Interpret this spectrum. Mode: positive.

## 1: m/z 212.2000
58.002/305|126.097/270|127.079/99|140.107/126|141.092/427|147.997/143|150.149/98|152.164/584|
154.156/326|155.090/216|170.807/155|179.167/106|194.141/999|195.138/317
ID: Ion formula probably C13H26NO+. A better scan would help confirm this. Much of the strong signal is not assigned to this ion. RT 1891 s.

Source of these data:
Organism: Homo sapiens
Acquired on: LTQ Orbitrap Velos
Study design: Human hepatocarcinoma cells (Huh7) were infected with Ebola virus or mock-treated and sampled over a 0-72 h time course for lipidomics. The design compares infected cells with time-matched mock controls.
Preparation in this study: Lipids extracted from cell monolayers by chloroform/methanol (MPLEx); lipid phase analysed by LC-MS/MS on an LTQ Orbitrap Velos, positive mode.
Sample: treatment: mock infection (no virus); method: lipidomics LC-MS/MS positive mode, LTQ Orbitrap Velos; extract: chloroform/methanol lipid phase (MPLEx); material: hepatocarcinoma cell line cells; time: 0 h
Dataset: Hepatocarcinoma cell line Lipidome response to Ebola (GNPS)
